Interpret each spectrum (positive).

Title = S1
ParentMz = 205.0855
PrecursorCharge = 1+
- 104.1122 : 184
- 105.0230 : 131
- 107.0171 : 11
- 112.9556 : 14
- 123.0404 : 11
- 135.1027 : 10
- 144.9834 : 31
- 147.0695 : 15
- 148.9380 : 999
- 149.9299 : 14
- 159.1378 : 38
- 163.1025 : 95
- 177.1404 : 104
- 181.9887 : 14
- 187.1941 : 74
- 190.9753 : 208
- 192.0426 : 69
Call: Ion formula probably C12H13O3+. This scan alone may not settle the call. Much of the strong signal is not assigned to this ion. Retention time: 14.4 min.

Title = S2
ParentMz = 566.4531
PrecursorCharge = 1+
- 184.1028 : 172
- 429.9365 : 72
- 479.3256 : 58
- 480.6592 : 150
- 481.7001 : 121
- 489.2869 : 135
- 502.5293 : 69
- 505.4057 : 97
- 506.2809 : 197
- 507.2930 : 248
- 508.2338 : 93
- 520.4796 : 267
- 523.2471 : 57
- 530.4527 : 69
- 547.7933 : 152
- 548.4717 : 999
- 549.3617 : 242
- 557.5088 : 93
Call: The ion is C30H65NO6P+. This scan alone may not settle the call. Much of the strong signal is not assigned to this ion. Retention time: 14.6 min.

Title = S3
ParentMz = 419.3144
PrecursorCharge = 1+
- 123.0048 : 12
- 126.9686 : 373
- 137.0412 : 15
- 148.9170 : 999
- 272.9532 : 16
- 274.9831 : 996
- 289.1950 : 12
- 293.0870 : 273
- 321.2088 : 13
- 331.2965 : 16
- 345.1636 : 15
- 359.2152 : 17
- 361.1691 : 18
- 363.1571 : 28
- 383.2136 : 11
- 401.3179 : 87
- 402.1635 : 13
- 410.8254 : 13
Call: The ion is C26H43O4+. This scan alone may not settle the call. Much of the strong signal is not assigned to this ion. Retention time: 14.7 min.

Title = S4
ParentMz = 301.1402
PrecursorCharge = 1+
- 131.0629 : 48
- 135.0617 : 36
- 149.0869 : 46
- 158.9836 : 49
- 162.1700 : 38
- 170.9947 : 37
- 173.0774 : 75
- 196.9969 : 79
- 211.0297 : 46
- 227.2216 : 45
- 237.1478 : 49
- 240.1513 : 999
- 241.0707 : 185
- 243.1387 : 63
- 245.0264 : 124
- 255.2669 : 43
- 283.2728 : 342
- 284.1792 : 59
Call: Ion formula probably C16H22NaO4+. Another ion of the same compound would help confirm this. Retention time: 14.8 min.

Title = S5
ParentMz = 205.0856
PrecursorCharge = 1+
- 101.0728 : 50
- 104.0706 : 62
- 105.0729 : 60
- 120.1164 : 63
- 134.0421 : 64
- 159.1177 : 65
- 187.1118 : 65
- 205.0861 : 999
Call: Ion formula probably C12H13O3+. This scan alone may not settle the call. Retention time: 14.8 min.

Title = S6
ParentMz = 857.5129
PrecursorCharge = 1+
- 202.9343 : 13
- 264.9290 : 25
- 282.9098 : 999 "C3HNaO12P+"
- 415.1493 : 14
- 575.4125 : 450
- 595.2332 : 14
- 597.3992 : 932
- 601.2537 : 28
- 615.4354 : 67
- 695.5414 : 12
- 839.4636 : 17
Call: Ion C43H79NaO13P+, likely [M+Na]+ of C43H79O13P; structure open. This scan alone may not settle the call. Estimated probability 0.88. Retention time: 15.2 min.

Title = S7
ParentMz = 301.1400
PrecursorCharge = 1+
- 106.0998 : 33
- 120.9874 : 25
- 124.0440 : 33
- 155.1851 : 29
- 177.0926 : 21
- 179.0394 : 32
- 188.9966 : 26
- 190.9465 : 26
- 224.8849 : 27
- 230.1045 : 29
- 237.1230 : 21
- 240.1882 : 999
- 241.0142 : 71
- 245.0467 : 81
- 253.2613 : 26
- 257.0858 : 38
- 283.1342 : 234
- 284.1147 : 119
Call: The ion is C16H22NaO4+. Another ion of the same compound would help confirm this. Retention time: 15.2 min.

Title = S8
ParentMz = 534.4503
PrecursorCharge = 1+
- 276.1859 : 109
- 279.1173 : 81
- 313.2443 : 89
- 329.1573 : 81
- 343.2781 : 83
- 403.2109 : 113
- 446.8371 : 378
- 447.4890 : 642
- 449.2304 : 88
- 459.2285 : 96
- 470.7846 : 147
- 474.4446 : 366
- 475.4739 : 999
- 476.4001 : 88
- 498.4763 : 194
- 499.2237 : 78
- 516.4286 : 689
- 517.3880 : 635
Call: Ion formula probably C33H60NO4+. Much of the strong signal is not assigned to this ion. Retention time: 15.3 min.

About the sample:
Source: Homo sapiens
MS platform: LTQ Velos ETD
Clinical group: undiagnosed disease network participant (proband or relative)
Method: LC-MS/MS lipidomics, positive mode
Material: blood plasma
Data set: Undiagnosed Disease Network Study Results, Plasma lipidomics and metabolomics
